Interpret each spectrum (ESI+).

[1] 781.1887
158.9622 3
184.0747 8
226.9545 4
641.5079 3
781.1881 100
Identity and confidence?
Likely siloxane background ion. This scan alone may not settle the call. Estimated probability 0.93. Elutes at 10.5 min.

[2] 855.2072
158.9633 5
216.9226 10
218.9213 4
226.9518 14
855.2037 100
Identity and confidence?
Likely siloxane background ion. This scan alone may not settle the call. Estimated probability 0.93. Elutes at 10.9 min.

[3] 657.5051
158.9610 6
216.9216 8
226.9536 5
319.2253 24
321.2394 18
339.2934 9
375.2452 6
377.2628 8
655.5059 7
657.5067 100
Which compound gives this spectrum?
The ion is C39H70NaO6+. This scan alone may not settle the call. Elutes at 11.0 min.

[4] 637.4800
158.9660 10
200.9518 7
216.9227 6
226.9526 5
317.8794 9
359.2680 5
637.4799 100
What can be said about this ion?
Best ion formula, uncertain: C39H66NaO5+. This scan alone may not settle the call. Elutes at 11.2 min.

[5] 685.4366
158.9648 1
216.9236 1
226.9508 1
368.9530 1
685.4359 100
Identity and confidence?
The ion is C42H63NaO4P+. Another ion of the same compound would help confirm this. Elutes at 11.7 min.

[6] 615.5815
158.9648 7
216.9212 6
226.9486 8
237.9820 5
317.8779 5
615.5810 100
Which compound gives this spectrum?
Likely inorganic or metal-containing ion. Estimated probability 0.65. Elutes at 11.8 min.

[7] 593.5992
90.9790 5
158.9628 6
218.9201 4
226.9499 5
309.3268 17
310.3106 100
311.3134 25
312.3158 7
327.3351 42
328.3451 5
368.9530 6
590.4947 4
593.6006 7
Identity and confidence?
[M+H]+ of C38H76N2O2; a weak lead is CCCCCCCCCCCCCCCCCC(=O)NCCNC(=O)CCCCCCCCCCCCCCCCC or something close to it. This scan alone may not settle the call. Estimated probability 0.69. Elutes at 11.9 min.
Possible structures for C38H76N2O2 [M+H]+ (probability): CCCCCCCCCCCCCCCCCC(=O)NCCNC(=O)CCCCCCCCCCCCCCCCC 0.69; other 0.31
Peak assignments: 593.6006: C38H77N2O2+ precursor; 310.3106: C20H40NO+; 309.3268: C20H41N2+

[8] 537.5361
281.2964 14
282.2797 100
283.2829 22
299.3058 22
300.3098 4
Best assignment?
[M+H]+ of C34H68N2O2; a weak lead is N-[2-(hexadecanoylamino)ethyl]hexadecanamide, CCCCCCCCCCCCCCCC(=O)NCCNC(=O)CCCCCCCCCCCCCCC or something close to it. Likely class: Fatty Acyls. Estimated probability 0.68. Elutes at 12.0 min.
Possible structures for C34H68N2O2 [M+H]+ (probability): N-[2-(hexadecanoylamino)ethyl]hexadecanamide, CCCCCCCCCCCCCCCC(=O)NCCNC(=O)CCCCCCCCCCCCCCC 0.68; other 0.32
Peak assignments: 299.3058: C18H39N2O+; 282.2797: C18H36NO+; 281.2964: C18H37N2+

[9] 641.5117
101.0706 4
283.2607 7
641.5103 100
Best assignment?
Best ion formula, uncertain: C39H70NaO5+. This scan alone may not settle the call. Elutes at 12.0 min.

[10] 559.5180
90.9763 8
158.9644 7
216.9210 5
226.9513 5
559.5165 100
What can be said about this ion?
Likely inorganic or metal-containing ion. Estimated probability 0.80. Elutes at 12.5 min.

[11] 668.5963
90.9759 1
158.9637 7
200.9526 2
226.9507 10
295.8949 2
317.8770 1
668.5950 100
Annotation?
The ion is C42H79NNaO3+. Another ion of the same compound would help confirm this. Elutes at 13.1 min.

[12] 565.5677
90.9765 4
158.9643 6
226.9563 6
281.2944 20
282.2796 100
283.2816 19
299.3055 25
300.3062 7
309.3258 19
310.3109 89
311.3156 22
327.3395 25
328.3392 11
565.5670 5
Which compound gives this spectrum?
[M+H]+ of C36H72N2O2; probably N-[2-(hexadecanoylamino)ethyl]octadecanamide, CCCCCCCCCCCCCCCCCC(=O)NCCNC(=O)CCCCCCCCCCCCCCC or a near isomer. Likely class: Fatty Acyls. This scan alone may not settle the call. Estimated probability 0.73. Elutes at 13.1 min.
Possible structures for C36H72N2O2 [M+H]+ (probability): N-[2-(hexadecanoylamino)ethyl]octadecanamide, CCCCCCCCCCCCCCCCCC(=O)NCCNC(=O)CCCCCCCCCCCCCCC 0.73; other 0.27
Peak assignments: 565.5670: C36H73N2O2+ precursor; 310.3109: C20H40NO+; 299.3055: C18H39N2O+; 282.2796: C18H36NO+

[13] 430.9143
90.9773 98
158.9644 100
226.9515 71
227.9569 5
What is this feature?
Reads as salt cluster ion (C6H6O12Na7+). Estimated probability 0.84. Elutes at 13.2 min.

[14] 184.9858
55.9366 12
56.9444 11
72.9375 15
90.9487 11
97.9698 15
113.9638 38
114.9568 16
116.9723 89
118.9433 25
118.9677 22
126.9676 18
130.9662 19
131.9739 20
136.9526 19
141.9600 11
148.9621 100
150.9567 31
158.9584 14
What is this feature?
Likely inorganic or metal-containing ion. Estimated probability 0.80. Elutes at 13.3 min.

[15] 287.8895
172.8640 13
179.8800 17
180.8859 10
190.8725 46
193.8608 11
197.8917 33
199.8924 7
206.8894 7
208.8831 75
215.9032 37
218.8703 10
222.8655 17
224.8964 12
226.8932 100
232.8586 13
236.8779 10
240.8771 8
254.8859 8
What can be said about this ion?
Likely inorganic or metal-containing ion. Estimated probability 0.80. Elutes at 13.3 min.

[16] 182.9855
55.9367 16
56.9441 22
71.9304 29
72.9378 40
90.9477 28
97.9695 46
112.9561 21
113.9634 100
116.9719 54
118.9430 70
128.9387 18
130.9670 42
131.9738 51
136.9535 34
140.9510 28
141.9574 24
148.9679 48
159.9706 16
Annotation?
Likely inorganic or metal-containing ion. Estimated probability 0.80. Elutes at 13.3 min.

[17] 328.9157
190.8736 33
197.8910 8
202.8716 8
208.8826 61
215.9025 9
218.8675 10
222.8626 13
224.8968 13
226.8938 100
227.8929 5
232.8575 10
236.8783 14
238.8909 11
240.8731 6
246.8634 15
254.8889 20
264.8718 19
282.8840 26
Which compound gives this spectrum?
Likely inorganic or metal-containing ion. Estimated probability 0.80. Elutes at 13.4 min.

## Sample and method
Source given for the study: food metagenome
Instrument: maXis
Material: ground meat
Strain: Kroger brand
Extract: ethanol-water (19:1)
Method: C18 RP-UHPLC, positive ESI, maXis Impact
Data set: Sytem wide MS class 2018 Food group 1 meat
